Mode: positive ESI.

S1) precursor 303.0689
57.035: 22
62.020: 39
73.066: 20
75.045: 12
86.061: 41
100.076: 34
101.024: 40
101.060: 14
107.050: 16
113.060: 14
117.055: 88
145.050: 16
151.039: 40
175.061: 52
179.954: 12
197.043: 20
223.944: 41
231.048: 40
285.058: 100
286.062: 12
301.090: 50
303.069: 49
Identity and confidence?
C10H16NaO9+; most likely C10H16O9 as [M+Na]+. No structure assigned. This scan alone may not settle the call. Confidence 0.79. RT = 2.0 min.
Assigned peaks: m/z 57.035 C3H5O+; m/z 73.066 C4H9O+; m/z 75.045 C3H7O2+; m/z 101.024 C4H5O3+; m/z 101.060 C5H9O2+; m/z 107.050 C7H7O+; m/z 113.060 C6H9O2+; m/z 117.055 C5H9O3+; m/z 145.050 C6H9O4+; m/z 151.039 C8H7O3+; m/z 175.061 C7H11O5+; m/z 197.043 C7H10NaO5+; m/z 231.048 C7H12NaO7+ (C3H4O2 lost); m/z 285.058 C10H14NaO8+ (H2O lost); m/z 303.069 C10H16NaO9+ precursor

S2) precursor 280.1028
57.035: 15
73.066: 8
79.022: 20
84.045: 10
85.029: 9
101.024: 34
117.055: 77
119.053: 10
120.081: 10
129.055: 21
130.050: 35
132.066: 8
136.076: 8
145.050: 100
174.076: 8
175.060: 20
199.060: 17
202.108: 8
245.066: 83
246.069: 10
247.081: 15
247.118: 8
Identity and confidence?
Best ion formula, uncertain: C10H18NO8+. Confidence 0.82. RT = 2.1 min.
Assigned peaks: m/z 57.035 C3H5O+; m/z 73.066 C4H9O+; m/z 85.029 C4H5O2+; m/z 101.024 C4H5O3+; m/z 117.055 C5H9O3+; m/z 129.055 C6H9O3+; m/z 145.050 C6H9O4+; m/z 174.076 C7H12NO4+; m/z 175.060 C7H11O5+; m/z 199.060 C9H11O5+ (CH7NO3 lost); m/z 202.108 C9H16NO4+ (CH2O4 lost); m/z 245.066 C10H13O7+ (H2O + NH3 lost)

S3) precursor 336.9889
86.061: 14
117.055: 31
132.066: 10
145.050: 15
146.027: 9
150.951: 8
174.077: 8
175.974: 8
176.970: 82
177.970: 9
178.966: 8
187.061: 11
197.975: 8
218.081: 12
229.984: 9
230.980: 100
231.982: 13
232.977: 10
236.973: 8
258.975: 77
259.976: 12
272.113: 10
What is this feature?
Likely inorganic or metal-containing ion. This scan alone may not settle the call. Confidence 0.77. RT = 2.0 min

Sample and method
Species: Fusarium fujikuroi
Mass spectrometer: Q Exactive
Material: culture extract
Treatment: unconditioned medium control
Medium: high-nitrogen ICI medium (60 mM NH4NO3)
Title: Fusarium
MassIVE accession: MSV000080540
